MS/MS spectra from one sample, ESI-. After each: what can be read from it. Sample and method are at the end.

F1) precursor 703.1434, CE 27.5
59.0137	3
61.9884	4
72.9931	44	C2HO3-
96.9604	9
109.0297	4
117.0348	5	C8H5O-
123.0453	16	C7H7O2-
133.0295	10	C8H5O2-
135.0455	62	C8H7O2-
145.0296	17	C9H5O2-
161.0247	38	C9H5O3-
163.0396	4	C9H7O3-
179.0353	44	C9H7O4-
185.0247	7
197.0457	70	C9H9O5-
198.0497	4
267.0664	7	C16H11O4-
293.0463	4	C17H9O5-
311.0560	9	C17H11O6-
321.0400	4
339.0528	5
359.1037	29
383.0778	6	C20H15O8-
487.1241	4
503.3362	3
505.1360	100	C24H25O12- (loss of C9H7ClO3)
506.1375	5
667.1705	8
Annotation: Tentative composition C33H32ClO15-.

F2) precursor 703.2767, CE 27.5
61.9883	7
72.9932	14	C2HO3-
123.0452	3
133.0298	26	C8H5O2-
135.0453	22	C8H7O2-
137.0245	6	C7H5O3-
138.0324	4
149.0246	5	C8H5O3-
150.0326	5
151.0402	10	C8H7O3-
161.0246	100	C9H5O3-
166.0273	5
177.0191	7	C9H5O4-
179.0352	22	C9H7O4-
181.0504	15	C9H9O4-
195.0299	9	C9H7O5-
208.0381	4
209.0457	7	C10H9O5-
227.0570	5	C10H11O6-
315.1966	19	C20H27O3-
389.0882	42	C19H17O9-
703.2754	10	precursor
Annotation: Tentative composition C39H43O12-.

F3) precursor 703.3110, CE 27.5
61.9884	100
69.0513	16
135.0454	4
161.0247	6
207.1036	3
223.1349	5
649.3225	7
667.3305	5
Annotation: Tentative formulas, best first: C40H46F2N2O5P- (64% of fragment height).

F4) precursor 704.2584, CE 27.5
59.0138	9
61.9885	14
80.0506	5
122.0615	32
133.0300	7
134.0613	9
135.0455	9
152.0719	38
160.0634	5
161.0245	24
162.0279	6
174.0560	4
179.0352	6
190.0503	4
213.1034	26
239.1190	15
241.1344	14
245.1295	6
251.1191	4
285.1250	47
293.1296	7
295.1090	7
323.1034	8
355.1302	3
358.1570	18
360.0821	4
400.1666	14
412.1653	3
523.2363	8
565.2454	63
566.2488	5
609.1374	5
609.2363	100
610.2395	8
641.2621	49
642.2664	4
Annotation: Small ions: 152.0719 C8H10NO2-, 122.0615 C7H8NO-, 59.0138 C2H3O2-.

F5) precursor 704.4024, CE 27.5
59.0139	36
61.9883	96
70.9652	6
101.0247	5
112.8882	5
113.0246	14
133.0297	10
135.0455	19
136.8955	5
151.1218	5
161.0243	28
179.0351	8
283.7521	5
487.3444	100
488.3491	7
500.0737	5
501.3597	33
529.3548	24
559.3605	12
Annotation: Tentative formulas, best first: C38H58NO11- (75% of fragment height). If C38H58NO11-: fragments: 529.3548 C32H49O6-, 501.3597 C31H49O5-, 487.3444 C30H47O5-, 179.0351 C9H7O4-, 161.0243 C9H5O3-, 135.0455 C8H7O2-, 133.0297 C8H5O2-, 113.0246 C5H5O3-, 101.0247 C4H5O3-, 59.0139 C2H3O2-.

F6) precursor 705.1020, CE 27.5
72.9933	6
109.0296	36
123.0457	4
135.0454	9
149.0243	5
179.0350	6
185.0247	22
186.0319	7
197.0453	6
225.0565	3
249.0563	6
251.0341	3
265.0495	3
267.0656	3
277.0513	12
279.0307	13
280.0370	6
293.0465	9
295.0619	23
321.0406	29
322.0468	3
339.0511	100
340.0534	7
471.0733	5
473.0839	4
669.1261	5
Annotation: Small ions: 109.0296 C6H5O2-, 72.9933 C2HO3-.

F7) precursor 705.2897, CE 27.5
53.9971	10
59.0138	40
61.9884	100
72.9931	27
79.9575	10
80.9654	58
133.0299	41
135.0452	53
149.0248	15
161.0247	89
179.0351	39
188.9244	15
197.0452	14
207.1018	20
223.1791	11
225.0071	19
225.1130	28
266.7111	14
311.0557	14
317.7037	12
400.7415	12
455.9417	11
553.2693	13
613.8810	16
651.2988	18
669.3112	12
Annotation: Small ions: 72.9931 C2HO3-, 59.0138 C2H3O2-.

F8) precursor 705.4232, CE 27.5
55.0190	1	C3H3O-
56.0228	1
59.0139	20	C2H3O2-
71.0139	7	C3H3O2-
73.0294	3	C3H5O2-
83.0140	1	C4H3O2-
85.0295	3	C4H5O2-
89.0247	2	C3H5O3-
95.0135	1	C5H3O2-
101.0246	5	C4H5O3-
113.0246	3	C5H5O3-
133.0298	1	C8H5O2-
135.0450	2	C8H7O2-
161.0244	2	C9H5O3-
269.2112	1
379.4591	1
386.7702	1
407.3308	2
437.3443	1	C30H45O2-
439.3582	2	C30H47O2-
467.3551	6	C31H47O3-
483.3445	1
485.3643	12	C31H49O4-
486.3709	1
494.8110	1
501.3583	3	C31H49O5-
645.4014	3	C37H57O9- (loss of C2H4O2)
646.4056	1
663.4160	5
705.4224	100	precursor
Annotation: Tentative composition C39H61O11-.

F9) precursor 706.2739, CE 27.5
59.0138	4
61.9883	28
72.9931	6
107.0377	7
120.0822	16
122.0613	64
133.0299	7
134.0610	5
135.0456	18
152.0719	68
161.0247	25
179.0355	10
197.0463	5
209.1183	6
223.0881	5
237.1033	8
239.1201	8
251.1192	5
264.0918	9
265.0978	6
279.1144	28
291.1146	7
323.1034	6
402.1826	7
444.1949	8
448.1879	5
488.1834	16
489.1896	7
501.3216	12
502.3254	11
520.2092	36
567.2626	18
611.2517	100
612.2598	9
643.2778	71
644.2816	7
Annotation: Small ions: 152.0719 C8H10NO2-, 122.0613 C7H8NO-, 120.0822 C8H10N-, 72.9931 C2HO3-.

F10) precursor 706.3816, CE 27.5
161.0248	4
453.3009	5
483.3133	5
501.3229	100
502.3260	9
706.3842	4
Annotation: Unknown.

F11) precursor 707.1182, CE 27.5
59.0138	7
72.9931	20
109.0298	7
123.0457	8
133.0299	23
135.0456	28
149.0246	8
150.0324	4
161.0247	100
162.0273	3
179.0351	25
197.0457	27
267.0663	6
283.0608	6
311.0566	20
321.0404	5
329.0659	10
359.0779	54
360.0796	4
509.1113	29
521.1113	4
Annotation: Small ions: 123.0457 C7H7O2-, 109.0298 C6H5O2-, 72.9931 C2HO3-, 59.0138 C2H3O2-.

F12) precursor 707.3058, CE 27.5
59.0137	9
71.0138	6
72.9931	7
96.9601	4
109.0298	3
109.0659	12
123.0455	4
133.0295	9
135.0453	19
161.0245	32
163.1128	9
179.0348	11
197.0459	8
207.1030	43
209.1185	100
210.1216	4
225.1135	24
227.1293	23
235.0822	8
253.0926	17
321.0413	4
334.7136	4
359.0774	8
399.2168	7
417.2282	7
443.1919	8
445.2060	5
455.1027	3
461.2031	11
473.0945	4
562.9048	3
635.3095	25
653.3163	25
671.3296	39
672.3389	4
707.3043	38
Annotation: Mass differences fit HCl to 671.3296. Small ions: 163.1128 C11H15O-, 109.0659 C7H9O-, 72.9931 C2HO3-, 71.0138 C3H3O2-, 59.0137 C2H3O2-.

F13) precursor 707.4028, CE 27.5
453.3011	4
485.3280	10	C30H45O5-
503.3384	100	C30H47O6-
504.3419	12
Annotation: Tentatively CC(=O)OCC1OC(OC(=O)C23CCC(C)C(C)(O)C2C2=CCC4C5(C)CC(O)C(O)C(C)(CO)C5CCC4(C)C2(C)CC3)C(O)C(O)C1O or a related isomer (C38H60O12, [M-H]-). Likely class: Prenol lipids.
Chance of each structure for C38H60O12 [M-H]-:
  CC(=O)OCC1OC(OC(=O)C23CCC(C)C(C)(O)C2C2=CCC4C5(C)CC(O)C(O)C(C)(CO)C5CCC4(C)C2(C)CC3)C(O)C(O)C1O, p=0.10
  none of these, p=0.90

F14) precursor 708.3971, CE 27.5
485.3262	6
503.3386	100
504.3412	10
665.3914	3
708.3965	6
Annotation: No annotation.

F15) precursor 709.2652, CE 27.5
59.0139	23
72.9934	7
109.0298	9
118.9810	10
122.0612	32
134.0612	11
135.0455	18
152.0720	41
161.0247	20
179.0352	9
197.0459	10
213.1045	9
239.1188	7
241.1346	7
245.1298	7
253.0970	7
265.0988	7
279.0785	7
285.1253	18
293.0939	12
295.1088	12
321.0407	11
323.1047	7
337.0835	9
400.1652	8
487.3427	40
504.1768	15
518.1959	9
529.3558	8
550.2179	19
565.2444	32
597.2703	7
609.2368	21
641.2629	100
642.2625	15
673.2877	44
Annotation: Small ions: 152.0720 C8H10NO2-, 122.0612 C7H8NO-, 109.0298 C6H5O2-, 72.9934 C2HO3-, 59.0139 C2H3O2-.

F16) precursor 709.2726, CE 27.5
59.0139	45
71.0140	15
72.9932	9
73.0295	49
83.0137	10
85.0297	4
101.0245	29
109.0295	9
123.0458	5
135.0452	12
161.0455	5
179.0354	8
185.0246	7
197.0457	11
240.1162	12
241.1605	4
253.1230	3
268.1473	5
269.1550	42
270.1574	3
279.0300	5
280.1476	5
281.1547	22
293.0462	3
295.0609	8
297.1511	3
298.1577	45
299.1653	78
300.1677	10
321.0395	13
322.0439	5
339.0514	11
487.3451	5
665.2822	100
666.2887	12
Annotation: Mass differences fit CO2 to 665.2822. Tentative formulas, best first: C34H45O16- (89% of fragment height). The first would be C34H46O16 as [M-H]-. If C34H45O16-: peaks explained: 665.2822 C33H45O14-, 339.0514 C18H11O7-, 299.1653 C19H23O3-, 295.0609 C17H11O5-, 281.1547 C19H21O2-, 269.1550 C18H21O2-, 197.0457 C9H9O5-, 179.0354 C9H7O4-, 161.0455 C6H9O5-, 135.0452 C8H7O2-, 123.0458 C7H7O2-, 109.0295 C6H5O2-, 101.0245 C4H5O3-, 85.0297 C4H5O2-, 83.0137 C4H3O2-, 73.0295 C3H5O2-, 72.9932 C2HO3-, 71.0140 C3H3O2-, 59.0139 C2H3O2-.
